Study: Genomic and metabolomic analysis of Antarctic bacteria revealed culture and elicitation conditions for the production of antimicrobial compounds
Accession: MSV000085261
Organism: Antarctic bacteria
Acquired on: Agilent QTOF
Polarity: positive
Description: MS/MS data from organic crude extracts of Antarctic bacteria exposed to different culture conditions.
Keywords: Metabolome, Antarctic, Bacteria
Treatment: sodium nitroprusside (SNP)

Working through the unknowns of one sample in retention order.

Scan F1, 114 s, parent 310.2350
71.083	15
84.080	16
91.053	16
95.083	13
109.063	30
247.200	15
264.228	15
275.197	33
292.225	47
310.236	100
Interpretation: Neutral losses: H2O to 292.225, H2O + NH3 to 275.197, CH2O2 to 264.228. Formula candidates: C18H32NO3+ (score 0.90, explains 48%). Top candidate: [M+H]+ of C18H31NO3. If C18H32NO3+: assigned ions: 292.225 C18H30NO2+, 275.197 C18H27O2+, 109.063 C7H9O+, 91.053 C7H7+, 84.080 C5H10N+. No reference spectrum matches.

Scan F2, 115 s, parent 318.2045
53.040	24	C4H5+
55.053	34	C4H7+
69.068	37
79.052	25
81.033	100	C5H5O+
81.068	40	C6H9+
84.081	29	C5H10N+
96.079	38	C6H10N+
123.043	35	C7H7O2+ (loss of C12H21NO)
152.069	22	C8H10NO2+ (loss of C11H18O)
Interpretation: Tentative composition C19H28NO3+. Confidence 0.63.

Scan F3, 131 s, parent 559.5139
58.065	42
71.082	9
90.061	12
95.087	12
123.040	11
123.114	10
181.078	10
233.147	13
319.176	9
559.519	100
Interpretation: Small ions: 95.087 C7H11+, 58.065 C3H8N+. No formula scored well. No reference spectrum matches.
